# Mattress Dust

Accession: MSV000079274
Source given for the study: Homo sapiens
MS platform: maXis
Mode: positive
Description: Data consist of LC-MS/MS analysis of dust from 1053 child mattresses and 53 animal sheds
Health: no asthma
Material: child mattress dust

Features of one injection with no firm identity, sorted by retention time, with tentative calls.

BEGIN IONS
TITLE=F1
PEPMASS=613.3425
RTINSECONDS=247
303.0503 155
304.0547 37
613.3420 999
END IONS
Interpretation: Composition C26H54NaO14+; not identified further. Another ion of the same compound would help confirm this.

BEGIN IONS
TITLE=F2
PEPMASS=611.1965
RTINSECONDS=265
129.0552 45 C6H9O3+
153.0187 195 C7H5O4+
177.0555 166 C10H9O3+
179.0342 47 C9H7O4+
195.0272 95 C9H7O5+
219.0264 60 C11H7O5+
263.0524 125 C13H11O6+
285.0754 44 C16H13O5+
303.0872 999 C16H15O6+
304.0909 233
305.0908 94
345.0989 59
369.0917 41
END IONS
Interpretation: Tentatively Hesperidin, COc1ccc(C2CC(=O)c3c(O)cc(OC4OC(COC5OC(C)C(O)C(O)C5O)C(O)C(O)C4O)cc3O2)cc1O or a related isomer (C28H34O15, [M+H]+). Class: Flavonoids.
Possible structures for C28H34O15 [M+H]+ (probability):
  Hesperidin, COc1ccc(C2CC(=O)c3c(O)cc(OC4OC(COC5OC(C)C(O)C(O)C5O)C(O)C(O)C4O)cc3O2)cc1O 0.52
  Neohesperidin, COc1ccc(C2CC(=O)c3c(O)cc(OC4OC(CO)C(O)C(O)C4OC4OC(C)C(O)C(O)C4O)cc3O2)cc1O 0.15
  other 0.33

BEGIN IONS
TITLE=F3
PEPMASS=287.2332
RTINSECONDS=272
109.1001 45 C8H13+
127.1111 212 C8H15O+ from *C(=O)CCCCCCC
184.1695 999 C11H22NO+ from *CCCNC(=O)CCCCCCC
185.1735 171
END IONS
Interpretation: [M+H]+ of C15H30N2O3, probably carboxymethyl-dimethyl-[3-(octanoylamino)propyl]azanium, CCCCCCCC(=O)NCCC[N+](C)(C)CC(=O)[O-].
Possible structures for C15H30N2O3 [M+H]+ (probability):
  carboxymethyl-dimethyl-[3-(octanoylamino)propyl]azanium, CCCCCCCC(=O)NCCC[N+](C)(C)CC(=O)[O-] 0.82
  other 0.18

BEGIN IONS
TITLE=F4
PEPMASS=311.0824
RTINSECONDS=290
92.0480 56 C6H6N+ from *c1ccc(N)cc1
108.0442 401 C6H6NO+
127.0501 51 C5H7N2O2+
141.0526 57
154.0608 142 C6H8N3O2+ from *Nc1cc(OC)nc(OC)n1
155.0678 65
156.0111 357 C6H6NO2S+ from *S(=O)(=O)c1ccc(N)cc1
156.0768 999 C6H10N3O2+ from *Nc1cc(OC)nc(OC)n1
157.0804 54
173.0579 122
218.0227 86 C6H8N3O4S+ from *S(=O)(=O)Nc1cc(OC)nc(OC)n1
230.0802 74
245.1042 107 C12H13N4O2+
311.0813 216 C12H15N4O4S+ (precursor)
END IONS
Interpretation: [M+H]+ of C12H14N4O4S, probably Sulfadimethoxine, COc1cc(NS(=O)(=O)c2ccc(N)cc2)nc(OC)n1. Class: Benzene and substituted derivatives.
Possible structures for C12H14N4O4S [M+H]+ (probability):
  Sulfadimethoxine, COc1cc(NS(=O)(=O)c2ccc(N)cc2)nc(OC)n1 0.78
  sulphamoprine, COc1cc(OC)nc(NS(=O)(=O)c2ccc(N)cc2)n1 0.09
  Sulfadoxine, COc1ncnc(NS(=O)(=O)c2ccc(N)cc2)c1OC 0.05
  other 0.08

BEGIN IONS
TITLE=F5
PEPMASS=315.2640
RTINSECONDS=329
155.1428 132 C10H19O+
212.2013 999 C13H26NO+
213.2033 107
END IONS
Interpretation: [M+H]+ of C17H34N2O3; best candidate, uncertain: 2-[3-(decanoylamino)propyl-dimethylazaniumyl]acetate, CCCCCCCCCC(=O)NCCC[N+](C)(C)CC(=O)[O-].
Possible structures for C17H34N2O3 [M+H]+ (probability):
  2-[3-(decanoylamino)propyl-dimethylazaniumyl]acetate, CCCCCCCCCC(=O)NCCC[N+](C)(C)CC(=O)[O-] 0.54
  other 0.46

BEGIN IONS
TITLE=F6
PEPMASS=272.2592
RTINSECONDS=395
102.0543 53 C4H8NO2+
104.0696 278 C4H10NO2+
272.2594 999 C16H34NO2+ (precursor)
END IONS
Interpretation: Composition C16H34NO2+; not identified further.
Possible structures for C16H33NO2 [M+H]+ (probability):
  2-(Dodecyldimethylammonio)acetate, CCCCCCCCCCCC[N+](C)(C)CC(=O)[O-] 0.30
  other 0.70

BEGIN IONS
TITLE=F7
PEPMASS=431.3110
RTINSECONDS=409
254.2487 485 C16H32NO+
255.2512 160
298.2745 999 C18H36NO2+
299.2762 176
312.2536 343 C18H34NO3+
313.2560 95
END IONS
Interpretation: Tentatively CCCCCCCCCCCCCC(=O)N(CCO)CCN(CC(=O)O)CC(=O)O or a related isomer (C22H42N2O6, [M+H]+). Class: Carboxylic acids and derivatives.
Possible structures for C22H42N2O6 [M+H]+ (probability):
  CCCCCCCCCCCCCC(=O)N(CCO)CCN(CC(=O)O)CC(=O)O 0.68
  other 0.32

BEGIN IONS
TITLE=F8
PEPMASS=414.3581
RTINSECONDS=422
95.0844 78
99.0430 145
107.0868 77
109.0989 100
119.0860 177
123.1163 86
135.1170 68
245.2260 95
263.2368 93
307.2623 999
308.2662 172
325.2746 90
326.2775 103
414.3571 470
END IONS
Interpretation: Best ion formula, uncertain: C24H48NO4+. Much of the strong signal is not assigned to this ion.

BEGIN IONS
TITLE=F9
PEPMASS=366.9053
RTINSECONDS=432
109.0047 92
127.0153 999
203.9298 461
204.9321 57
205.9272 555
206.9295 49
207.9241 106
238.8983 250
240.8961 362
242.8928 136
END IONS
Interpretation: Likely inorganic or metal-containing ion.

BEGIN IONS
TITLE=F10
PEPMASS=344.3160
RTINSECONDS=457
255.2325 999 C16H31O2+
256.2346 154
282.2780 276 C18H36NO+
283.2816 51
344.3135 60 C20H42NO3+ (precursor)
END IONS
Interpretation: Best ion formula, uncertain: C20H42NO3+.

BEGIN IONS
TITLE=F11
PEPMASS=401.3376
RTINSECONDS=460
281.2479 559 C18H33O2+
282.2783 999 C18H36NO+
283.2809 197
END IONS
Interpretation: Tentatively CCCCCCCCCCCCCCCC(=O)NCCN(CCO)CC(=O)O or a related isomer (C22H44N2O4, [M+H]+). Class: Carboxylic acids and derivatives.
Possible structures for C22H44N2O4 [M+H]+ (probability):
  CCCCCCCCCCCCCCCC(=O)NCCN(CCO)CC(=O)O 0.62
  other 0.38

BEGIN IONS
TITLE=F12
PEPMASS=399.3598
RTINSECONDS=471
281.2476 76 C18H33O2+
296.2956 999 C19H38NO+
297.2976 150
END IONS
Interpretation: Likely pendecamaine, CCCCCCCCCCCCCCCC(=O)NCCC[N+](C)(C)CC(=O)[O-] or a close isomer (C23H46N2O3, [M+H]+). Class: Carboxylic acids and derivatives.
Possible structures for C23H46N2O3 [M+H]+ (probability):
  pendecamaine, CCCCCCCCCCCCCCCC(=O)NCCC[N+](C)(C)CC(=O)[O-] 0.80
  other 0.20

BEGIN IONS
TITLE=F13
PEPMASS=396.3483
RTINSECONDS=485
95.0848 44 C7H11+
109.0994 44 C8H13+
307.2638 999 C20H35O2+
308.2647 179
396.3492 217 C24H46NO3+ (precursor)
END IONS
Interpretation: Best ion formula, uncertain: C24H46NO3+.
Possible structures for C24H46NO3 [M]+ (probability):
  CCCCCC=CCC=CCCCCCCCC(=O)OCC[N+](C)(C)CCO (in silico) 0.16
  other 0.84

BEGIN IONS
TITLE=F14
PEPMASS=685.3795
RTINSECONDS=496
605.4233 999 C30H62NaO10+
606.4263 317
607.4370 112
END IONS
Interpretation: C30H62NaO13S+; most likely C30H62O13S as [M+Na]+. No structure assigned.
Possible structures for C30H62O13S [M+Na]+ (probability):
  CCCCCCCCCCCCOCCOCCOCCOCCOCCOCCOCCOCCOCCOS(=O)(=O)O 0.48
  other 0.52

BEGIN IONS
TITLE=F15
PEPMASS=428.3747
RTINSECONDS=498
309.2798 999 C20H37O2+
310.2827 236
428.3738 103 C25H50NO4+ (precursor)
END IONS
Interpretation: Tentatively CCCCCCCCC=CCCCCCCCC(=O)OCC[N+](C)(CCO)CCO or a related isomer (C25H50NO4, [M]+).
Possible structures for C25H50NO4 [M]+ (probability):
  CCCCCCCCC=CCCCCCCCC(=O)OCC[N+](C)(CCO)CCO 0.59
  other 0.41

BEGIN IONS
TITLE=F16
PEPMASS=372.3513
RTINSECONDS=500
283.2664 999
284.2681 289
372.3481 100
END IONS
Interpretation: Composition C22H46NO3+; not identified further. Much of the strong signal is not assigned to this ion.

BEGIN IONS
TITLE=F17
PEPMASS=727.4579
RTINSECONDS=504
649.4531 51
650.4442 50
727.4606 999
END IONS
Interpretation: [M+Na]+ of C37H68O12; best candidate, uncertain: CCCCCCCCCc1ccc(OCCOCCOCCOCCOCCOCCOCCOCCOCCOCCOCCO)cc1. Another ion of the same compound would help confirm this.

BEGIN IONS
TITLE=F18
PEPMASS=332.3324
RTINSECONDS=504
91.0538 234 C7H7+
92.0552 60
240.2682 999 C16H34N+
241.2718 182
282.3217 40
332.3317 893 C23H42N+ (precursor)
END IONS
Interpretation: Tentatively Benzyl-dimethyl-tetradecylammonium, CCCCCCCCCCCCCC[N+](C)(C)Cc1ccccc1 or a related isomer (C23H42N, [M]+).
Possible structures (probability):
  Benzyl-dimethyl-tetradecylammonium, CCCCCCCCCCCCCC[N+](C)(C)Cc1ccccc1 as [M]+ 0.36
  N-benzylhexadecan-1-amine, CCCCCCCCCCCCCCCCNCc1ccccc1 as [M+H]+ 0.03
  other 0.61

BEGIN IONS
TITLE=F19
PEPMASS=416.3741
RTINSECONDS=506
297.2793 999 C19H37O2+
298.2820 246
416.3752 130 C24H50NO4+ (precursor)
END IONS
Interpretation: Best ion formula, uncertain: C24H50NO4+.
Possible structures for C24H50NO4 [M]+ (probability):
  CCCCCCCCCCCCCCCCC(=O)OCC[N+](C)(CCO)CCO (in silico) 0.11
  other 0.89

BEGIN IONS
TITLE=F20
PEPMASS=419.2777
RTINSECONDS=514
127.0353 20 C4H8NaO3+
133.0868 28
172.0650 18
227.1074 20
233.0693 18
293.1349 55 C14H22NaO5+
297.2791 243 C19H37O2+
298.2823 167
299.2833 40
333.1743 22
399.2541 28
416.3651 22
417.3725 25
419.2773 999 C23H40NaO5+ (precursor)
END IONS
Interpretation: Best ion formula, uncertain: C23H40NaO5+. Another ion of the same compound would help confirm this.

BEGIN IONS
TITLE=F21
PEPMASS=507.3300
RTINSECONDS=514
309.2788 185 C20H37O2+
310.2859 54
381.1835 27
507.3303 999 C29H47O7+ (precursor)
END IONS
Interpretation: [M+H]+ of C29H46O7; best candidate, uncertain: CCCCCCCC(=O)OC1CCC2(C)OC2C(O)C2=C(C)C(=O)OC2(OC)CC(C)=CCCC1C. A better scan would help confirm this.
Possible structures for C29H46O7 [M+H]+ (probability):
  CCCCCCCC(=O)OC1CCC2(C)OC2C(O)C2=C(C)C(=O)OC2(OC)CC(C)=CCCC1C 0.60
  other 0.40

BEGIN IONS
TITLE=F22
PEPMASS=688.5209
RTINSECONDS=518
117.0896 110 C6H13O2+
133.0858 999
169.1959 401 C12H25+
175.0946 104 C8H15O4+
177.1114 837
178.1146 170
213.2209 212 C14H29O+
221.1384 245 C10H21O5+
257.2470 272 C16H33O2+
301.2739 208 C18H37O3+
503.3092 103 C22H47O12+
671.4911 397 C34H71O12+
672.4999 244
688.5197 480 C34H74NO12+ (precursor)
END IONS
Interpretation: Tentatively CCCCCCCCCCCCOCCOCCOCCOCCOCCOCCOCCOCCOCCOCCOCCO or a related isomer (C34H70O12, [M+NH4]+).
Possible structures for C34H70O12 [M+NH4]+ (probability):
  CCCCCCCCCCCCOCCOCCOCCOCCOCCOCCOCCOCCOCCOCCOCCO 0.61
  other 0.39

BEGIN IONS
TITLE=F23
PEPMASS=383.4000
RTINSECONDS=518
297.2792 653
324.3265 999 C21H42NO+
325.3283 254
END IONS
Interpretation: Tentatively trimethyl-[3-(octadecanoylamino)propyl]azanium, CCCCCCCCCCCCCCCCCC(=O)NCCC[N+](C)(C)C or a related isomer (C24H51N2O, [M]+). Class: Fatty Acyls.
Possible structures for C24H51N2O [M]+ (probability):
  trimethyl-[3-(octadecanoylamino)propyl]azanium, CCCCCCCCCCCCCCCCCC(=O)NCCC[N+](C)(C)C 0.42
  trimethyl-[2-[methyl(octadecanoyl)amino]ethyl]azanium, CCCCCCCCCCCCCCCCCC(=O)N(C)CC[N+](C)(C)C 0.04
  other 0.54

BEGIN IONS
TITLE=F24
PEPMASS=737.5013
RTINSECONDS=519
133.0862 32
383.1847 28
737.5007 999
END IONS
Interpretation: Tentatively CCCCCCCCCCCCOCCOCCOCCOCCOCCOCCOCCOCCOCCOCCOCCOCCO or a related isomer (C36H74O13, [M+Na]+). A better scan would help confirm this.
Possible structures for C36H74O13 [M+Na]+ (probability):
  CCCCCCCCCCCCOCCOCCOCCOCCOCCOCCOCCOCCOCCOCCOCCOCCO 0.63
  other 0.37

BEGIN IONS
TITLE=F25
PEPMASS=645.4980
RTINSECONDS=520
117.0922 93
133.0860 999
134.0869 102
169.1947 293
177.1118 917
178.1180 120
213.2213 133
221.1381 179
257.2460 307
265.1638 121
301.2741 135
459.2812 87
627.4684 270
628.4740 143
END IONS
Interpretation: Mass differences fit NH3 to 628.4740. Small ions: 169.1947 C12H25+. Ranked ion formulas (unconfirmed): C34H69N4O5S+ (score 0.25, explains 97%); C35H70N2O6P+ (score 0.24, explains 93%); C35H69N2O8+ (score 0.10, explains 93%).

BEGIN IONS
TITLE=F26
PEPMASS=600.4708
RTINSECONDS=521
117.0910 107 C6H13O2+
127.1475 81 C9H19+
133.0860 999
169.1936 202 C12H25+
177.1119 759
213.2204 176 C14H29O+
221.1376 180 C10H21O5+
257.2479 241 C16H33O2+
301.2744 186 C18H37O3+
309.1930 66
415.2543 107 C18H39O10+
583.4366 226 C30H63O10+
584.4457 101
600.4721 142 C30H66NO10+ (precursor)
END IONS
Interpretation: Tentatively Polidocanol, CCCCCCCCCCCCOCCOCCOCCOCCOCCOCCOCCOCCOCCO or a related isomer (C30H62O10, [M+NH4]+). Class: Organooxygen compounds.
Possible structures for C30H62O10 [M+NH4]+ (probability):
  Polidocanol, CCCCCCCCCCCCOCCOCCOCCOCCOCCOCCOCCOCCOCCO 0.58
  other 0.42

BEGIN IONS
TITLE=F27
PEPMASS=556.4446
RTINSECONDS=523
117.0891 117 C6H13O2+
133.0853 999
134.0886 90
169.1946 358 C12H25+
177.1123 614
213.2203 291 C14H29O+
221.1396 157 C10H21O5+
257.2465 235 C16H33O2+
283.1766 153 C12H27O7+
301.2736 170 C18H37O3+
371.2278 230 C16H35O9+
539.4131 237 C28H59O9+
540.4203 156
556.4410 87 C28H62NO9+ (precursor)
END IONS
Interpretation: Tentatively Octaethylene glycol monododecyl ether, CCCCCCCCCCCCOCCOCCOCCOCCOCCOCCOCCOCCO or a related isomer (C28H58O9, [M+NH4]+). Class: Organooxygen compounds.
Possible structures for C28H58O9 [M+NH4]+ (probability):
  Octaethylene glycol monododecyl ether, CCCCCCCCCCCCOCCOCCOCCOCCOCCOCCOCCOCCO 0.60
  other 0.40

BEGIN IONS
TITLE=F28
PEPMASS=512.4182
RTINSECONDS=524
117.0921 88 C6H13O2+
127.1466 99 C9H19+
133.0859 999
169.1934 350 C12H25+
177.1121 811
213.2188 200 C14H29O+
221.1386 172 C10H21O5+
239.1483 110 C10H23O6+
257.2468 220 C16H33O2+
283.1753 128 C12H27O7+
301.2728 117
327.1997 350 C14H31O8+
495.3919 304 C26H55O8+
496.3892 170 C25H54NO8+
END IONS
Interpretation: Tentatively Dodecylheptaglycol, CCCCCCCCCCCCOCCOCCOCCOCCOCCOCCOCCO or a related isomer (C26H54O8, [M+NH4]+). Class: Organooxygen compounds.
Possible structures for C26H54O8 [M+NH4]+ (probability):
  Dodecylheptaglycol, CCCCCCCCCCCCOCCOCCOCCOCCOCCOCCOCCO 0.64
  other 0.36

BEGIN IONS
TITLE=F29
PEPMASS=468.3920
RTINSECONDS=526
131.0723 84
133.0853 999
134.0901 184
169.1953 135 C12H25+
177.1127 834
178.1158 169
195.1243 90 C8H19O5+
213.2195 85 C14H29O+
221.1355 98
239.1483 98 C10H23O6+
257.2490 128 C16H33O2+
283.1758 420 C12H27O7+
451.3622 330 C24H51O7+
452.3643 123
END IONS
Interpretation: Tentatively Hexaethylene glycol monododecyl ether, CCCCCCCCCCCCOCCOCCOCCOCCOCCOCCO or a related isomer (C24H50O7, [M+NH4]+). Class: Organooxygen compounds.
Possible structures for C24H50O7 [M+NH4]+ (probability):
  Hexaethylene glycol monododecyl ether, CCCCCCCCCCCCOCCOCCOCCOCCOCCOCCO 0.53
  other 0.47
